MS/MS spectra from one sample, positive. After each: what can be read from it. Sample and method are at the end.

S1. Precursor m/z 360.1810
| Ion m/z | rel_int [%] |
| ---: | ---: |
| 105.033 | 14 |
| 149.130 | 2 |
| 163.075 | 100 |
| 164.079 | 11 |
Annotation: Tentatively Di(propylene glycol) dibenzoate, CC(COCC(C)OC(=O)c1ccccc1)OC(=O)c1ccccc1 (C20H22O5, [M+NH4]+). Class: Benzene and substituted derivatives. (p = 0.51). Observed at 6.0 min.
Candidates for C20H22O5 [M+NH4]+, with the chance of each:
  Di(propylene glycol) dibenzoate, CC(COCC(C)OC(=O)c1ccccc1)OC(=O)c1ccccc1: 51%
  2-(2-benzoyloxypropoxy)propyl benzoate, CC(COC(=O)c1ccccc1)OCC(C)OC(=O)c1ccccc1: 14%
  2-(1-benzoyloxypropan-2-yloxy)propyl benzoate, CC(COC(=O)c1ccccc1)OC(C)COC(=O)c1ccccc1: 6%
  3-(3-benzoyloxypropoxy)propyl benzoate, O=C(OCCCOCCCOC(=O)c1ccccc1)c1ccccc1: 4%
  other: 25%
Peak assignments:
  m/z 105.033 C7H5O+
  m/z 163.075 C10H11O2+ (loss of C10H15NO3)

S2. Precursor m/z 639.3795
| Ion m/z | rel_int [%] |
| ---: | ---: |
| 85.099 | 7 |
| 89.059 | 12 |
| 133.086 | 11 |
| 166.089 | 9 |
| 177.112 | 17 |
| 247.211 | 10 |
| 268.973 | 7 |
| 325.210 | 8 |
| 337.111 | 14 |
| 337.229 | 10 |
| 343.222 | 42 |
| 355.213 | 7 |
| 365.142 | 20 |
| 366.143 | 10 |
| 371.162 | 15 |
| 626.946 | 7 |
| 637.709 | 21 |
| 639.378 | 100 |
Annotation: Small ions: 133.086 C6H13O3+, 89.059 C4H9O2+. Possible markers: 133.086 (polyethylene glycol unit), 89.059 (polyethylene glycol unit). Observed at 6.1 min.

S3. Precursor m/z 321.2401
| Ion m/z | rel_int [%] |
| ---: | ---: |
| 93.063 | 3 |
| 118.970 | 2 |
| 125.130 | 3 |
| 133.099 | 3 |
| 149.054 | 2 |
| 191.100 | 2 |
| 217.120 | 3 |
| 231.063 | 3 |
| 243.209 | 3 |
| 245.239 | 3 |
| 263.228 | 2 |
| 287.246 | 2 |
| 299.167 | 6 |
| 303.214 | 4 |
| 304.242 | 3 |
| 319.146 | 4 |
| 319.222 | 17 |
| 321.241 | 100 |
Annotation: Best ion formula, uncertain: C20H33O3+. A better scan would help confirm this. Observed at 6.1 min.

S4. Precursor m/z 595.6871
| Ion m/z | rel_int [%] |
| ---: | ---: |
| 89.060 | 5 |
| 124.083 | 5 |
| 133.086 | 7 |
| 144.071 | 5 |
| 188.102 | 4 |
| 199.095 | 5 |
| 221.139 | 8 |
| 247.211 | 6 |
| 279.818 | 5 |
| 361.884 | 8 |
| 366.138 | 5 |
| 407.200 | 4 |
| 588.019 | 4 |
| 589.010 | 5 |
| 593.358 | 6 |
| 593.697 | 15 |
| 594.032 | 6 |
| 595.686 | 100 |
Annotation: Small ions: 89.060 C4H9O2+. Possible markers: 89.060 (polyethylene glycol unit). Observed at 6.1 min.

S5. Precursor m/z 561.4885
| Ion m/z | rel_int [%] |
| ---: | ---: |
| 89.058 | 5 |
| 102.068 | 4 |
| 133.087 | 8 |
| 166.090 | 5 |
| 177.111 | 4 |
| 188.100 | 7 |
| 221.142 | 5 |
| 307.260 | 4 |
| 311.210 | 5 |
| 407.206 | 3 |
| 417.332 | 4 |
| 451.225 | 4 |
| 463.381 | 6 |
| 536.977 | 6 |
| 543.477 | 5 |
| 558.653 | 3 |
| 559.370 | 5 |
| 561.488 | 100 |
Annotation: Best ion formula, uncertain: C36H65O4+. Observed at 6.1 min.

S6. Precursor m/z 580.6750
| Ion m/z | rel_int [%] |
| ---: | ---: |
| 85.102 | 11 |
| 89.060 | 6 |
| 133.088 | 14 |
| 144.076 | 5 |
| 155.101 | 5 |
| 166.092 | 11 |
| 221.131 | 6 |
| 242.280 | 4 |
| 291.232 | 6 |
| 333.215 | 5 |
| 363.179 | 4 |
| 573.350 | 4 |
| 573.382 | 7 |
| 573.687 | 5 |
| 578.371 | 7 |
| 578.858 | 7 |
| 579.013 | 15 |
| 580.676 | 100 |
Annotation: Small ions: 144.076 C5H10N3O2+, 89.060 C4H9O2+, 85.102 C6H13+. Possible markers: 89.060 (polyethylene glycol unit). Observed at 6.1 min.

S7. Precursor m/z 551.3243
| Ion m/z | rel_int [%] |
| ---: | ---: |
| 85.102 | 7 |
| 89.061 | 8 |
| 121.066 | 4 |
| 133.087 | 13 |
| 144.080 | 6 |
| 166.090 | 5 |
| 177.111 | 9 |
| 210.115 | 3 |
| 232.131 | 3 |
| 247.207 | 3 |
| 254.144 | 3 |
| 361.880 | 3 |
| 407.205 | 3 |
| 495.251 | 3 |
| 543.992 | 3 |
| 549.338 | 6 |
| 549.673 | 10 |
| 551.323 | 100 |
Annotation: Small ions: 144.080 C10H10N+, 133.087 C6H13O3+, 85.102 C6H13+. Possible markers: 133.087 (polyethylene glycol unit). Observed at 6.1 min.

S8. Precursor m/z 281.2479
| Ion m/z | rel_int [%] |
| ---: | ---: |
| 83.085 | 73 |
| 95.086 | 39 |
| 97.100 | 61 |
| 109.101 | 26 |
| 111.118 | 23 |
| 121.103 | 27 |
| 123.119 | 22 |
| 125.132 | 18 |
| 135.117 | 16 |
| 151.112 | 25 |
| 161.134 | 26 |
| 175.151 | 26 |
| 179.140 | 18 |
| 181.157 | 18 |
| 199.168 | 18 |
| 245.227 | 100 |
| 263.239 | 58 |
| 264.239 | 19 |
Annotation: Ion C18H33O2+, likely [M+H]+ of C18H32O2; structure open. Class: Fatty Acyls. (p = 0.81). Observed at 6.1 min.
Peak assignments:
  m/z 83.085 C6H11+ (loss of C12H22O2)
  m/z 95.086 C7H11+ (loss of C11H22O2)
  m/z 97.100 C7H13+ (loss of C11H20O2)
  m/z 109.101 C8H13+ (loss of C10H20O2)
  m/z 125.132 C9H17+ (loss of C9H16O2)
  m/z 135.117 C10H15+ (loss of C8H18O2)
  m/z 151.112 C10H15O+ (loss of C8H18O)
  m/z 199.168 C12H23O2+ (loss of C6H10)
  m/z 245.227 C18H29+ (loss of 2 H2O)

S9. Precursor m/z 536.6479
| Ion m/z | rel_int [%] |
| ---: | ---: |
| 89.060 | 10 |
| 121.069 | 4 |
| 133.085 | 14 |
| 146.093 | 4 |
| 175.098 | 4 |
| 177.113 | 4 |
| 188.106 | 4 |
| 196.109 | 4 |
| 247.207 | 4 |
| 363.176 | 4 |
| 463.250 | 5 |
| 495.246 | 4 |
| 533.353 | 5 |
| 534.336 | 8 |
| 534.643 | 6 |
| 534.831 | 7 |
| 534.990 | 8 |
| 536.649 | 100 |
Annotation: Small ions: 89.060 C4H9O2+. Possible markers: 89.060 (polyethylene glycol unit). Observed at 6.1 min.

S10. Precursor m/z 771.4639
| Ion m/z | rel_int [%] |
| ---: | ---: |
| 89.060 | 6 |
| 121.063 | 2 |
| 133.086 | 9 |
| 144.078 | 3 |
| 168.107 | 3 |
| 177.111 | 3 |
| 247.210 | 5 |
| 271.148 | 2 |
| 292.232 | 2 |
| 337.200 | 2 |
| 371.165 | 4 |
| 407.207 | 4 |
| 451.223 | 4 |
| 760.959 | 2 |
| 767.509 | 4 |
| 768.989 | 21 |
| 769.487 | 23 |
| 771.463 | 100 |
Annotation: Small ions: 133.086 C6H13O3+, 89.060 C4H9O2+. Possible markers: 133.086 (polyethylene glycol unit), 89.060 (polyethylene glycol unit). Observed at 6.1 min.

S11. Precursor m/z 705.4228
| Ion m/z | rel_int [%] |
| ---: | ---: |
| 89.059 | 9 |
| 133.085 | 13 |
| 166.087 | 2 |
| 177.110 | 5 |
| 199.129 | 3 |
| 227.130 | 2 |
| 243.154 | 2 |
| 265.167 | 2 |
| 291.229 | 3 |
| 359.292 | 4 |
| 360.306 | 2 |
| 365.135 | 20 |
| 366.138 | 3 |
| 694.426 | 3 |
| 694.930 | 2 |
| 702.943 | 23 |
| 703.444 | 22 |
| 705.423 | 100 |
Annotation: Small ions: 166.087 C9H12NO2+, 89.059 C4H9O2+. Possible markers: 89.059 (polyethylene glycol unit). Observed at 6.1 min.

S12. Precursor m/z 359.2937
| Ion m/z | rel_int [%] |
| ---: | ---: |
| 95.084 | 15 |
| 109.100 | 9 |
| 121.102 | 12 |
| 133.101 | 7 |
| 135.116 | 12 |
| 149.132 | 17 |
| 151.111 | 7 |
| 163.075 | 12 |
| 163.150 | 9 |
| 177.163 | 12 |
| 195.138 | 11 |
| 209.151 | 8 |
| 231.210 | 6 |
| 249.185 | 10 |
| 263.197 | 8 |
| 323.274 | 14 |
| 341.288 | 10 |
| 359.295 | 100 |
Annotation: Ion C24H39O2+, likely [M+H]+ of C24H38O2; structure open. Observed at 6.1 min.

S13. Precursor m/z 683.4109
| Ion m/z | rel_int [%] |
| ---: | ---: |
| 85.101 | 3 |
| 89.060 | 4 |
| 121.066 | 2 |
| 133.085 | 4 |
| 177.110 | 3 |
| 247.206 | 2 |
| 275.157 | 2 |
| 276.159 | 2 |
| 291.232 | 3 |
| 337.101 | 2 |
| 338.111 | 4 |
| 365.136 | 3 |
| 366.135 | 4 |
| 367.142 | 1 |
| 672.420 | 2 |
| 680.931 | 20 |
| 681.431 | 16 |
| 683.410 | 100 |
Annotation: Small ions: 89.060 C4H9O2+, 85.101 C6H13+. Possible markers: 89.060 (polyethylene glycol unit). Observed at 6.1 min.

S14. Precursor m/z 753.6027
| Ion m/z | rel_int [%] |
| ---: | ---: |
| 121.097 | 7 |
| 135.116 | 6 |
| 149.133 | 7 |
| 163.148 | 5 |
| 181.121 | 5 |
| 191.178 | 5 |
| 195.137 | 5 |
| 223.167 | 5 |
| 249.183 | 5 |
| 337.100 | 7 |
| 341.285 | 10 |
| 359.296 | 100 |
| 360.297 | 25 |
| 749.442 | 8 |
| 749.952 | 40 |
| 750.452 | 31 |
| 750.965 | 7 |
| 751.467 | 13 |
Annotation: Composition C48H81O6+; not identified further. Some main peaks are unassigned, so the spectrum may be mixed. Observed at 6.1 min.

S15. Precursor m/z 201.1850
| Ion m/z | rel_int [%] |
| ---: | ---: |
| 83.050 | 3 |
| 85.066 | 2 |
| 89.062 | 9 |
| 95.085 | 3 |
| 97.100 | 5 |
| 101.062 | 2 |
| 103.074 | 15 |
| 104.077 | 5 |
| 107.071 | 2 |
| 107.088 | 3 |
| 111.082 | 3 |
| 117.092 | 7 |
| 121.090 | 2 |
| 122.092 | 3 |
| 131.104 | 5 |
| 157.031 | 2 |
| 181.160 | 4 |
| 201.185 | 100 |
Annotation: Composition C12H25O2+; not identified further. Observed at 6.2 min.

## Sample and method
Sample origin: Homo sapiens
Mass spectrometer: maXis
Material: feces
Title: Danone fermentation study
Tags: fecal, fermentation, fermented foods
Repository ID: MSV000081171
